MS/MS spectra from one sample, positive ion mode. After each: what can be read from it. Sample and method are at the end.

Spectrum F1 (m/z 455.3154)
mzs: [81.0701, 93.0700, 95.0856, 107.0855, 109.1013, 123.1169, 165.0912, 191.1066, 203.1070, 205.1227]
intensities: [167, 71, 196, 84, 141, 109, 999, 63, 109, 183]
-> Tentatively 13'-carboxy-alpha-tocotrienol, CC(=CCCC(C)=CCCC1(C)CCc2c(C)c(O)c(C)c(C)c2O1)CCC=C(C)C(=O)O or a related isomer (C29H42O4, [M+H]+). Estimated probability 0.52. Elutes at 7.9 min.
Fragment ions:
81.0701 = C6H9+
93.0700 = C7H9+
95.0856 = C7H11+
107.0855 = C8H11+
109.1013 = C8H13+
123.1169 = C9H15+
165.0912 = C10H13O2+
191.1066 = C12H15O2+
203.1070 = C13H15O2+
205.1227 = C13H17O2+
Possible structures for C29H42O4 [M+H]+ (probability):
13'-carboxy-alpha-tocotrienol, CC(=CCCC(C)=CCCC1(C)CCc2c(C)c(O)c(C)c(C)c2O1)CCC=C(C)C(=O)O, p=36%
CC(=CCCC1(C)CCc2cc(O)c(C)c(C)c2O1)CCC=C(C)CC(C)C=C(C)C(=O)O, p=7%
other, p=57%

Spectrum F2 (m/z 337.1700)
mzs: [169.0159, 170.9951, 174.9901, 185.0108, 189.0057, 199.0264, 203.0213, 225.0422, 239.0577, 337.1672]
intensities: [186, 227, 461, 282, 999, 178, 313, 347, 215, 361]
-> Probably not a sample metabolite as such: nickel adduct ion, NiC15H35O2S+. Estimated probability 0.66. Elutes at 7.9 min.

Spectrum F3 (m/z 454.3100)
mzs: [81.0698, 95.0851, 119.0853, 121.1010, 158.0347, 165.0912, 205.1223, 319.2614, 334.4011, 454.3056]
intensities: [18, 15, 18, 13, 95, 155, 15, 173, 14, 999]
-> Formula candidates: C24H44N3O3S+ (74% of fragment height). The first would be C24H43N3O3S as [M+H]+. Assuming C24H44N3O3S+: assigned ions: 205.1223 C13H17O2+, 165.0912 C10H13O2+, 121.1010 C9H13+, 119.0853 C9H11+, 95.0851 C7H11+, 81.0698 C6H9+. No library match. Elutes at 7.9 min.

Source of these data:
Sample origin: Mus musculus
MS platform: Q Exactive
Preparation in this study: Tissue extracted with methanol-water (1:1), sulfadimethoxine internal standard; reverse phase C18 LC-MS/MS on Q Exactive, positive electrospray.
Extract: methanol-water (1:1)
Method: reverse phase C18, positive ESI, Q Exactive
Study: ABX 3D Mouse Plates 1-16
